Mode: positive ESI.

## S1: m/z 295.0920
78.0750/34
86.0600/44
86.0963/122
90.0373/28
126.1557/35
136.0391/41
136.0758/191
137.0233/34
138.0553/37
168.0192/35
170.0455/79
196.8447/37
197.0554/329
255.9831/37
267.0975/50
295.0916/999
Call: C13H15N2O6+; most likely C13H14N2O6 as [M+H]+. No structure assigned. This scan alone may not settle the call. Retention time: 93 s.
Peak formulas, by exact mass: 86.0600 = C4H8NO+ | 136.0391 = C7H6NO2+ | 136.0758 = C8H10NO+ | 137.0233 = C7H5O3+ | 138.0553 = C7H8NO2+ | 170.0455 = C7H8NO4+ | 197.0554 = C8H9N2O4+ (C5H6O2 lost) | 267.0975 = C12H15N2O5+ (CO lost) | 295.0916 = precursor

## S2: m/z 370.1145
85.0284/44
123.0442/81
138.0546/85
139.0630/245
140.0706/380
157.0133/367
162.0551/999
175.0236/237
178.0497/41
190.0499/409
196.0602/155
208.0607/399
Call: C16H20NO9+; most likely C16H19NO9 as [M+H]+. No structure assigned. Retention time: 93 s.
Peak formulas, by exact mass: 85.0284 = C4H5O2+ | 123.0442 = C7H7O2+ | 138.0546 = C7H8NO2+ | 139.0630 = C7H9NO2+• | 140.0706 = C7H10NO2+ | 157.0133 = C6H5O5+ | 162.0551 = C9H8NO2+ | 175.0236 = C6H7O6+ | 178.0497 = C9H8NO3+ | 190.0499 = C10H8NO3+ | 196.0602 = C9H10NO4+ | 208.0607 = C10H10NO4+

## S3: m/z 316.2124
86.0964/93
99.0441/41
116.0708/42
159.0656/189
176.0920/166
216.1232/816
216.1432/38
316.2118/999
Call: Tentatively COC(=O)CCC(=O)OCCN1C(C)(C)CC(O)CC1(C)C (C16H29NO5, [M+H]+). Retention time: 96 s.
Peak formulas, by exact mass: 86.0964 = C5H12N+ | 99.0441 = C5H7O2+ | 116.0708 = C5H10NO2+ | 159.0656 = C7H11O4+ | 176.0920 = C7H14NO4+ | 216.1232 = C10H18NO4+ | 316.2118 = precursor
Chance of each structure for C16H29NO5 [M+H]+: COC(=O)CCC(=O)OCCN1C(C)(C)CC(O)CC1(C)C: 63% | C=C(CC(=O)OC)OOCCN1C(C)(C)CC(O)CC1(C)C: 6% | COC(=O)CCC(=O)OCCN1C(C)(C)CCC(O)C1(C)C: 3% | other: 28%

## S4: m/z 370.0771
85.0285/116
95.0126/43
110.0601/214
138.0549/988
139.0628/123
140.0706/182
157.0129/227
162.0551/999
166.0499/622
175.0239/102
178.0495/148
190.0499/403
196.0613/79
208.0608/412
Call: Composition C15H16NO10+; not identified further. This scan alone may not settle the call. Retention time: 96 s.
Peak formulas, by exact mass: 85.0285 = C4H5O2+ | 95.0126 = C5H3O2+ | 110.0601 = C6H8NO+ | 138.0549 = C7H8NO2+ | 139.0628 = C7H9NO2+• | 140.0706 = C7H10NO2+ | 157.0129 = C6H5O5+ | 162.0551 = C9H8NO2+ | 166.0499 = C8H8NO3+ | 175.0239 = C6H7O6+ | 178.0495 = C9H8NO3+ | 190.0499 = C10H8NO3+ | 196.0613 = C9H10NO4+ | 208.0608 = C10H10NO4+

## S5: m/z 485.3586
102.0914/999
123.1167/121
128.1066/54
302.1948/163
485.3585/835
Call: Likely CC1(C)CC(OC(=O)CCC(=O)OC2CC(C)(C)N(CCO)C(C)(C)C2)CC(C)(C)N1CCO (C26H48N2O6, [M+H]+). Retention time: 97 s.
Peak formulas, by exact mass: 102.0914 = C5H12NO+ | 123.1167 = C9H15+ | 128.1066 = C7H14NO+ | 302.1948 = C15H28NO5+ | 485.3585 = precursor
Chance of each structure for C26H48N2O6 [M+H]+: CC1(C)CC(OC(=O)CCC(=O)OC2CC(C)(C)N(CCO)C(C)(C)C2)CC(C)(C)N1CCO: 72% | CCON1C(C)(C)CC(OC(=O)CCC(=O)OC2CC(C)(C)N(OCC)C(C)(C)C2)CC1(C)C: 4% | other: 24%

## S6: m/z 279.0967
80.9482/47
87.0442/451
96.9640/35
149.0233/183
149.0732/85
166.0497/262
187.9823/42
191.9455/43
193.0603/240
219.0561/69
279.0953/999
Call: Low-mass fragments fit 87.0442 C4H7O2+. Formula candidates: C13H15N2O5+ (60% of fragment height). Retention time: 98 s.

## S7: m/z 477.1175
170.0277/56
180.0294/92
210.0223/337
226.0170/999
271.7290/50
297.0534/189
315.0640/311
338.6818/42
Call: C18H25N2O11S+; most likely C18H24N2O11S as [M+H]+. No structure assigned. Retention time: 100 s.
Peak formulas, by exact mass: 170.0277 = C7H8NO2S+ | 180.0294 = C8H6NO4+ | 210.0223 = C9H8NO3S+ | 226.0170 = C9H8NO4S+ | 297.0534 = C12H13N2O5S+ | 315.0640 = C12H15N2O6S+

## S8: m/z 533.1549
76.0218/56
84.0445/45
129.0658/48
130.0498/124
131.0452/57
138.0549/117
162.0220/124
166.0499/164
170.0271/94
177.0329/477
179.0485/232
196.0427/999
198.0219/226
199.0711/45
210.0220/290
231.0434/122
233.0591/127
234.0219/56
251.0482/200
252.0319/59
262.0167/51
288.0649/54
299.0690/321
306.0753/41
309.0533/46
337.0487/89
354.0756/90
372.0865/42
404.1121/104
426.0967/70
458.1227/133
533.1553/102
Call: C20H29N4O11S+; most likely C20H28N4O11S as [M+H]+. No structure assigned. Retention time: 101 s.
Peak formulas, by exact mass: 76.0218 = C2H6NS+ | 84.0445 = C4H6NO+ | 129.0658 = C5H9N2O2+ | 130.0498 = C5H8NO3+ | 131.0452 = C4H7N2O3+ | 138.0549 = C7H8NO2+ | 162.0220 = C5H8NO3S+ | 166.0499 = C8H8NO3+ | 170.0271 = C7H8NO2S+ | 196.0427 = C9H10NO2S+ | 198.0219 = C8H8NO3S+ | 199.0711 = C8H11N2O4+ | 210.0220 = C9H8NO3S+ | 234.0219 = C11H8NO3S+ | 299.0690 = C12H15N2O5S+ | 309.0533 = C13H13N2O5S+ | 337.0487 = C14H13N2O6S+ | 354.0756 = C14H16N3O6S+ | 372.0865 = C14H18N3O7S+ | 404.1121 = C15H22N3O8S+ | 426.0967 = C17H20N3O8S+ | 458.1227 = C18H24N3O9S+ (C2H5NO2 lost) | 533.1553 = precursor

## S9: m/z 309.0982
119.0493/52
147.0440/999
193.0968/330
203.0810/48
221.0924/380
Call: Formula candidates: C16H13N4O3+ (89% of fragment height). The first would be C16H12N4O3 as [M+H]+. If C16H13N4O3+: peaks explained: 147.0440 C9H7O2+, 119.0493 C8H7O+. Retention time: 102 s.

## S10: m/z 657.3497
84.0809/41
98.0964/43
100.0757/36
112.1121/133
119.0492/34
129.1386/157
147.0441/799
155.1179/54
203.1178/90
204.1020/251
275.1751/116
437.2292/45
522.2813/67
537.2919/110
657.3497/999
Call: Tentative composition C34H49N4O9+. Retention time: 103 s.
Peak formulas, by exact mass: 84.0809 = C5H10N+ | 98.0964 = C6H12N+ | 100.0757 = C5H10NO+ | 112.1121 = C7H14N+ | 119.0492 = C8H7O+ | 129.1386 = C7H17N2+ | 147.0441 = C9H7O2+ | 155.1179 = C8H15N2O+ | 203.1178 = C12H15N2O+ | 204.1020 = C12H14NO2+ | 275.1751 = C16H23N2O2+ | 437.2292 = C22H33N2O7+ | 522.2813 = C26H40N3O8+ | 537.2919 = C26H41N4O8+ | 657.3497 = precursor
Chance of each structure for C34H48N4O9 [M+H]+: O=C1CC(c2ccc(O)cc2)NCCCNCCCCN(C(=O)C=Cc2ccc(OC3OC(CO)C(O)C(O)C3O)cc2)CCCN1 (in silico): 11% | O=C1CC(c2ccc(OC3OC(CO)C(O)C(O)C3O)cc2)NCCCNCCCCN(C(=O)C=Cc2ccc(O)cc2)CCCN1 (in silico): 3% | other: 86%

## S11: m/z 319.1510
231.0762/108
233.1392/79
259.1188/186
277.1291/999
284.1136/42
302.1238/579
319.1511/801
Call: Tentative composition C14H19N6O3+. Retention time: 105 s.
Peak formulas, by exact mass: 231.0762 = C12H11N2O3+ (C2H8N4 lost) | 233.1392 = C12H17N4O+ (C2H2N2O2 lost) | 259.1188 = C13H15N4O2+ (CH4N2O lost) | 277.1291 = C13H17N4O3+ (CH2N2 lost) | 284.1136 = C14H14N5O2+ (H2O + NH3 lost) | 302.1238 = C14H16N5O3+ (NH3 lost) | 319.1511 = precursor

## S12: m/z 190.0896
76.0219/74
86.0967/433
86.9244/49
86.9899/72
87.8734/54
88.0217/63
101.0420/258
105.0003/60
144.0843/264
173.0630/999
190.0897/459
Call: Tentatively 2-(2-methylpropyl)-1,3-thiazolidine-4-carboxylic acid, CC(C)CC1NC(C(=O)O)CS1 (C8H15NO2S, [M+H]+). Retention time: 105 s.
Peak formulas, by exact mass: 76.0219 = C2H6NS+ | 86.0967 = C5H12N+ | 86.9899 = C3H3OS+ | 88.0217 = C3H6NS+ | 101.0420 = C5H9S+ (C3H7NO2 lost) | 105.0003 = C3H5O2S+ (C5H11N lost) | 144.0843 = C7H14NS+ (CH2O2 lost) | 173.0630 = C8H13O2S+ (NH3 lost) | 190.0897 = precursor
Chance of each structure for C8H15NO2S [M+H]+: 2-(2-methylpropyl)-1,3-thiazolidine-4-carboxylic acid, CC(C)CC1NC(C(=O)O)CS1: 68% | 2-butan-2-yl-1,3-thiazolidine-4-carboxylic acid, CCC(C)C1NC(C(=O)O)CS1: 5% | other: 27%

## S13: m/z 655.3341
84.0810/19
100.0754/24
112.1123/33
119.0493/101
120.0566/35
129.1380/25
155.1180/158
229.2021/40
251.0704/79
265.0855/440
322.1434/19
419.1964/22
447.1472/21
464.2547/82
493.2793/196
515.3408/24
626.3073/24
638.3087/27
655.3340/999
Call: C34H47N4O9+; most likely C34H46N4O9 as [M+H]+. No structure assigned. Retention time: 106 s.
Peak formulas, by exact mass: 84.0810 = C5H10N+ | 100.0754 = C5H10NO+ | 112.1123 = C7H14N+ | 119.0493 = C8H7O+ | 129.1380 = C7H17N2+ | 155.1180 = C8H15N2O+ | 229.2021 = C11H25N4O+ | 251.0704 = C16H11O3+ | 265.0855 = C17H13O3+ | 322.1434 = C20H20NO3+ | 419.1964 = C25H27N2O4+ | 464.2547 = C27H34N3O4+ | 515.3408 = C32H43N4O2+ | 626.3073 = C33H44N3O9+ (CH3N lost) | 638.3087 = C34H44N3O9+ (NH3 lost) | 655.3340 = precursor

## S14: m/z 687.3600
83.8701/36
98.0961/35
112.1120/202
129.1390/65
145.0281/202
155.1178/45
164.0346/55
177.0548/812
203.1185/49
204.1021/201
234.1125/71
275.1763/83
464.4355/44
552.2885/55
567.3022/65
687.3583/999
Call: Tentative composition C35H51N4O10+. Retention time: 108 s.
Peak formulas, by exact mass: 98.0961 = C6H12N+ | 112.1120 = C7H14N+ | 129.1390 = C7H17N2+ | 145.0281 = C9H5O2+ | 155.1178 = C8H15N2O+ | 164.0346 = C8H6NO3+ | 177.0548 = C10H9O3+ | 203.1185 = C12H15N2O+ | 204.1021 = C12H14NO2+ | 234.1125 = C13H16NO3+ | 275.1763 = C16H23N2O2+ | 552.2885 = C34H38N3O4+ | 567.3022 = C27H43N4O9+ | 687.3583 = precursor

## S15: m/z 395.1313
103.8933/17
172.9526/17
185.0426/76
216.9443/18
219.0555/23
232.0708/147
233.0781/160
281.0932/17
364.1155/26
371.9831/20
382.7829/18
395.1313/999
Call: C17H24NaO9+; most likely C17H24O9 as [M+Na]+. No structure assigned. This scan alone may not settle the call. Retention time: 108 s.
Peak formulas, by exact mass: 185.0426 = C6H10NaO5+ | 232.0708 = C11H13NaO4+• | 233.0781 = C11H14NaO4+ | 395.1313 = precursor
Chance of each structure for C17H24O9 [M+Na]+: Syringin, COc1cc(C=CCO)cc(OC)c1OC1OC(CO)C(O)C(O)C1O: 35% | COc1cc(C=CCO)cc(CO)c1OC1OC(CO)C(O)C(O)C1O: 7% | COc1ccc(C=CCO)c(OC)c1OC1OC(CO)C(O)C(O)C1O: 3% | other: 55%

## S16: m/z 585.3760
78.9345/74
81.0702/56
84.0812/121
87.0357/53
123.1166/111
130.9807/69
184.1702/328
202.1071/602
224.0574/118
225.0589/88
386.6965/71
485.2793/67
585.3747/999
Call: C30H53N2O9+; most likely C30H52N2O9 as [M+H]+. No structure assigned. This scan alone may not settle the call. Retention time: 110 s.
Peak formulas, by exact mass: 81.0702 = C6H9+ | 84.0812 = C5H10N+ | 123.1166 = C9H15+ | 184.1702 = C11H22NO+ | 202.1071 = C9H16NO4+ | 224.0574 = C13H8N2O2+• | 485.2793 = C28H39NO6+• | 585.3747 = precursor
Chance of each structure for C30H52N2O9 [M+H]+: CC1(C)CC(O)CC(C)(C)N1CCOC(=O)CCC(=O)OC1CC(C)(C)N(CCOC(=O)CCC(=O)O)C(C)(C)C1 (in silico): 12% | other: 88%

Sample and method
Species: Zea mays, Bacillus subtilis
MS platform: Q-Exactive
Preparation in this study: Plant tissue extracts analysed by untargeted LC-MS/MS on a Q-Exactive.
Material: root
Time: time point T2
Project: Corn Time Laps II
